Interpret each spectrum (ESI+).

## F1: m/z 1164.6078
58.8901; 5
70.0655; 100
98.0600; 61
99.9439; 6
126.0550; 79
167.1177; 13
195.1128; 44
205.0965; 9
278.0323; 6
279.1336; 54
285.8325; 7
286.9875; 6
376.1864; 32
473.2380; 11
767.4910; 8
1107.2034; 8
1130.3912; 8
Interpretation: Small ions: 126.0550 C6H8NO2+, 98.0600 C5H8NO+, 70.0655 C4H8N+. Commonly read as 70.0655 (proline immonium), though other structures fit. Eluted at 3.3 min.

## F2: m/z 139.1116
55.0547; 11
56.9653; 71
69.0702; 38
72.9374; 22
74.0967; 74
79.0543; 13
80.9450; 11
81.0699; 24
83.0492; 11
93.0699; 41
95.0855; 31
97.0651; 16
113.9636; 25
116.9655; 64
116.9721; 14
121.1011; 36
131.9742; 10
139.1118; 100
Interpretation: Ion formula C9H15O+; adduct and structure open. Eluted at 3.3 min.

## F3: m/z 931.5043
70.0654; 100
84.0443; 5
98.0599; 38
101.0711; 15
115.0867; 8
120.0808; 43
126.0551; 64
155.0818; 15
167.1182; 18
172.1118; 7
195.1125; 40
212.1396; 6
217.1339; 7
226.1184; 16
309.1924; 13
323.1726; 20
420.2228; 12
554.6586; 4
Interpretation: Small ions: 172.1118 C12H14N+, 167.1182 C9H15N2O+, 155.0818 C7H11N2O2+, 126.0551 C6H8NO2+, 120.0808 C8H10N+, 115.0867 C5H11N2O+, 101.0711 C4H9N2O+, 98.0599 C5H8NO+, 84.0443 C4H6NO+, 70.0654 C4H8N+. Commonly read as 120.0808 (phenylalanine immonium), 70.0654 (proline immonium), though other structures fit. Eluted at 3.3 min.

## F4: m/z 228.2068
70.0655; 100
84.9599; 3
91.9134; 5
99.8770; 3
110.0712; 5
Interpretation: C12H26N3O+; most likely C12H25N3O as [M+H]+. No structure assigned. A better scan would help confirm this. (p = 0.78). Eluted at 3.4 min.
Peaks: 70.0655 = C4H8N+ | 110.0712 = C5H8N3+

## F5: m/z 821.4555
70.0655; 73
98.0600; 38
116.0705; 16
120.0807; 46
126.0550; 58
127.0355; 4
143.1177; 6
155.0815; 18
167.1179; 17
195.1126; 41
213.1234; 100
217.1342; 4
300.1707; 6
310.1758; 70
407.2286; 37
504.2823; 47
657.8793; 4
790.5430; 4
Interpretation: C42H61N8O9+; most likely C42H60N8O9 as [M+H]+. No structure assigned. Likely class: Polypeptides. (p = 0.83). Eluted at 3.4 min.
Peaks: 70.0655 = C4H8N+ | 98.0600 = C5H8NO+ | 116.0705 = C5H10NO2+ | 120.0807 = C8H10N+ | 126.0550 = C6H8NO2+ | 143.1177 = C7H15N2O+ | 155.0815 = C7H11N2O2+ | 167.1179 = C9H15N2O+ | 195.1126 = C10H15N2O2+ | 213.1234 = C10H17N2O3+ | 300.1707 = C17H22N3O2+ | 310.1758 = C15H24N3O4+ | 504.2823 = C25H38N5O6+

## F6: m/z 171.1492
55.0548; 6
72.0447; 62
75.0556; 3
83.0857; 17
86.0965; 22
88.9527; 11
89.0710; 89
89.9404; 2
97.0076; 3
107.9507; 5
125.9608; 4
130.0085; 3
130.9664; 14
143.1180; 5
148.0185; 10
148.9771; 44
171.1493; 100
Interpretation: [M+H]+ of C9H18N2O; best candidate, uncertain: 3-Cyclohexyl-1,1-dimethylurea, CN(C)C(=O)NC1CCCCC1. (p = 0.58). Eluted at 3.4 min.
Candidates for C9H18N2O [M+H]+, with the chance of each: 3-Cyclohexyl-1,1-dimethylurea, CN(C)C(=O)NC1CCCCC1, p=0.58 | none of these, p=0.42
Peaks: 55.0548 = C4H7+ | 72.0447 = C3H6NO+ (loss of C6H13N) | 83.0857 = C6H11+ (loss of C3H8N2O) | 86.0965 = C5H12N+ (loss of C4H7NO) | 89.0710 = C3H9N2O+ (loss of C6H10) | 143.1180 = C7H15N2O+ (loss of C2H4) | 171.1493 = precursor

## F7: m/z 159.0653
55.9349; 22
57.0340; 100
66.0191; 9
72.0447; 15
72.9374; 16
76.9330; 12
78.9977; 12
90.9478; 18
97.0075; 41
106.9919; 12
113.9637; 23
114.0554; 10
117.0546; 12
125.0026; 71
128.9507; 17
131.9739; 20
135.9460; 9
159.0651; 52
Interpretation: Best ion formula, uncertain: C7H11O4+. A better scan would help confirm this. Eluted at 3.5 min.

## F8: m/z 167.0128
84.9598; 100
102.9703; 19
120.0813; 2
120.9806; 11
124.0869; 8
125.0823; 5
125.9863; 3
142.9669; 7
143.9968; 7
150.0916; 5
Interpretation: Likely calcium adduct ion: CaC5H7N2O2+. (p = 0.86). Eluted at 3.5 min.

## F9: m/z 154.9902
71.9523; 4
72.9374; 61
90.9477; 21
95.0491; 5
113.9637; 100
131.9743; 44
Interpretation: Reads as inorganic or metal-containing ion. (p = 0.80). Eluted at 3.5 min.

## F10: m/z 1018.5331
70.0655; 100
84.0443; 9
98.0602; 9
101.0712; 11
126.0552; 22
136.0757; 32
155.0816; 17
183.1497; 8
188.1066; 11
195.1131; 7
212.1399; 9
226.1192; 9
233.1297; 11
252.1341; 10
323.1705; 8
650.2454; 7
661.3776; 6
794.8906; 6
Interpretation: Small ions: 155.0816 C7H11N2O2+, 136.0757 C8H10NO+, 126.0552 C6H8NO2+, 101.0712 C4H9N2O+, 98.0602 C5H8NO+, 84.0443 C4H6NO+, 70.0655 C4H8N+. Commonly read as 136.0757 (tyrosine immonium), 70.0655 (proline immonium), though other structures fit. Eluted at 3.6 min.

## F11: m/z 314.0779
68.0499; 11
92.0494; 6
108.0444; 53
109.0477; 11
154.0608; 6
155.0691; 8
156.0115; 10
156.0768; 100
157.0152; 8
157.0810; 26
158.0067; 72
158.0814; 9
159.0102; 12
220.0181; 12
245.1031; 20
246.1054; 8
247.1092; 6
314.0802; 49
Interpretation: Small ions: 156.0768 C6H10N3O2+, 108.0444 C6H6NO+, 92.0494 C6H6N+, 68.0499 C4H6N+. Eluted at 3.6 min.

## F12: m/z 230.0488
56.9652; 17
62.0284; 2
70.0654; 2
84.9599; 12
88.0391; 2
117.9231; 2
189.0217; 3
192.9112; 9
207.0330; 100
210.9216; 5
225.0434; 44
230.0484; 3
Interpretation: Reads as siloxane background ion. (p = 0.95). Eluted at 3.7 min.

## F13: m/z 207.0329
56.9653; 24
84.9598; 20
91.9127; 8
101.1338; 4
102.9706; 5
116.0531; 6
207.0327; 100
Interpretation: Reads as inorganic or metal-containing ion. (p = 0.80). Eluted at 3.7 min.

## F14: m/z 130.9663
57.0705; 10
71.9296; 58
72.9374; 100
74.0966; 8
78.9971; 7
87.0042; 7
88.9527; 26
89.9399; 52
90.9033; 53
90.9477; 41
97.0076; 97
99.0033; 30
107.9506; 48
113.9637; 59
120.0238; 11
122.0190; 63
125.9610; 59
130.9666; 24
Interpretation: Likely iron adduct ion: FeC2H5NO2+. (p = 0.97). Eluted at 3.7 min.

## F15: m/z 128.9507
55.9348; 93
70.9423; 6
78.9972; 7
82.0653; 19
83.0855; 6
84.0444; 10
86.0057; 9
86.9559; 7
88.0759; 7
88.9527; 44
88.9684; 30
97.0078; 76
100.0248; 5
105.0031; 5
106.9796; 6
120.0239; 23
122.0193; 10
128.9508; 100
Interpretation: Reads as inorganic or metal-containing ion. (p = 0.80). Eluted at 3.7 min.

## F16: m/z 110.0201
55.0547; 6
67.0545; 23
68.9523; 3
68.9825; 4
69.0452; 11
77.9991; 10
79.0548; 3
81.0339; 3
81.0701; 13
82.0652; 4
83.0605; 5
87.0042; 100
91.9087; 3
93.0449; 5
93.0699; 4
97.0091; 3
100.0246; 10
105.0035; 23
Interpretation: Likely magnesium adduct ion: MgC2H4N3O+. A better scan would help confirm this. (p = 0.89). Eluted at 3.7 min.

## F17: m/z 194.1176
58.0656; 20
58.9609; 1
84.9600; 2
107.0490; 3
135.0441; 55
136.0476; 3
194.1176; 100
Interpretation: [M]+ of C11H16NO2; best candidate, uncertain: (4-carboxyphenyl)methyl-trimethylazanium, C[N+](C)(C)Cc1ccc(C(=O)O)cc1. (p = 0.58). Eluted at 3.7 min.
Candidates for C11H16NO2 [M]+, with the chance of each: (4-carboxyphenyl)methyl-trimethylazanium, C[N+](C)(C)Cc1ccc(C(=O)O)cc1, p=0.58 | (3-carboxyphenyl)methyl-trimethylazanium, C[N+](C)(C)Cc1cccc(C(=O)O)c1, p=0.06 | none of these, p=0.36
Peaks: 58.0656 = C3H8N+ | 107.0490 = C7H7O+ (loss of C4H9NO) | 135.0441 = C8H7O2+ (loss of C3H9N) | 194.1176 = precursor

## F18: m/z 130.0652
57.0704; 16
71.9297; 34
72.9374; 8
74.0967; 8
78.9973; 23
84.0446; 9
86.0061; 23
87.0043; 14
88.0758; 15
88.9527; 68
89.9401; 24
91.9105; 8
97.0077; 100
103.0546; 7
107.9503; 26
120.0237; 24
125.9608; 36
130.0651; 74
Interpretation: Best ion formula, uncertain: C9H8N+. Some main peaks are unassigned, so the spectrum may be mixed. Eluted at 3.7 min.

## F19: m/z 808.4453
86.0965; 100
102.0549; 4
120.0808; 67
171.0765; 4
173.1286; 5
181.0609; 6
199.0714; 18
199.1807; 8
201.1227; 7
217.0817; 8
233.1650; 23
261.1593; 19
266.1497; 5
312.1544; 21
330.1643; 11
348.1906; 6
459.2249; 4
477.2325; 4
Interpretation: C38H62N7O12+; most likely C38H61N7O12 as [M+H]+. No structure assigned. (p = 0.88). Eluted at 3.8 min.
Peaks: 86.0965 = C5H12N+ | 120.0808 = C8H10N+ | 173.1286 = C8H17N2O2+ | 181.0609 = C8H9N2O3+ | 199.0714 = C8H11N2O4+ | 199.1807 = C11H23N2O+ | 201.1227 = C9H17N2O3+ | 217.0817 = C8H13N2O5+ | 233.1650 = C14H21N2O+ | 261.1593 = C15H21N2O2+ | 266.1497 = C13H20N3O3+

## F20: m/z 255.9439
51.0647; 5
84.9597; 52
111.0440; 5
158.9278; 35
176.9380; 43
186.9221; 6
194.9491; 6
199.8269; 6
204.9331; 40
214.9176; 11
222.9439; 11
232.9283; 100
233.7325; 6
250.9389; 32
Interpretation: Reads as inorganic or metal-containing ion. (p = 0.80). Eluted at 3.8 min.

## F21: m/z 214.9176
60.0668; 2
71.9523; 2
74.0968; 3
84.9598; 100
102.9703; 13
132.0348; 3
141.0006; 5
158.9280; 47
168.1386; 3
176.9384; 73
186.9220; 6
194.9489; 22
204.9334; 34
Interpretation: Reads as inorganic or metal-containing ion. (p = 0.80). Eluted at 3.8 min.

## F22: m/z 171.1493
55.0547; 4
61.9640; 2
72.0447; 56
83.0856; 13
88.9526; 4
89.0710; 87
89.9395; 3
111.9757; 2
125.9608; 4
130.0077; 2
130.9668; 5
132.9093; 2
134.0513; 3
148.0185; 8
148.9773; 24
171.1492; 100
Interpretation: C9H19N2O+; most likely C9H18N2O as [M+H]+. No structure assigned. A better scan would help confirm this. (p = 0.84). Eluted at 3.9 min.
Candidates for C9H18N2O [M+H]+, with the chance of each: 3-Cyclohexyl-1,1-dimethylurea, CN(C)C(=O)NC1CCCCC1, p=0.45 | none of these, p=0.55
Peaks: 55.0547 = C4H7+ | 72.0447 = C3H6NO+ (loss of C6H13N) | 83.0856 = C6H11+ (loss of C3H8N2O) | 89.0710 = C3H9N2O+ (loss of C6H10) | 171.1492 = precursor

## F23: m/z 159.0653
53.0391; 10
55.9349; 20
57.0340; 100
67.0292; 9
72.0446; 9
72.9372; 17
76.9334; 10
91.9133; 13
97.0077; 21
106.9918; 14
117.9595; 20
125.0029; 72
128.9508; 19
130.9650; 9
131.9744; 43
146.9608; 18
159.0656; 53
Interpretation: Ion formula C7H11O4+; adduct and structure open. A better scan would help confirm this. Eluted at 4.0 min.

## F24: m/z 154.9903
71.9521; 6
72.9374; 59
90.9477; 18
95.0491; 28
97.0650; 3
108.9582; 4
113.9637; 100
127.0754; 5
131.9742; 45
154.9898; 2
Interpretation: Reads as inorganic or metal-containing ion. (p = 0.80). Eluted at 4.0 min.

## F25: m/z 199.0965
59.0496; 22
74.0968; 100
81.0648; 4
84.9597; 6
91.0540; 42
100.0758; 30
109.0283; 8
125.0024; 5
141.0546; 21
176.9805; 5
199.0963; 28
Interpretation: C10H15O4+; most likely C10H14O4 as [M+H]+. No structure assigned. Eluted at 4.2 min.

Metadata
Species: Homo sapiens
Instrument: Q Exactive
Extract: 80% methanol
Material: saliva
Time: 12:00 h
Dataset: SEED - Saliva Dataset
Repository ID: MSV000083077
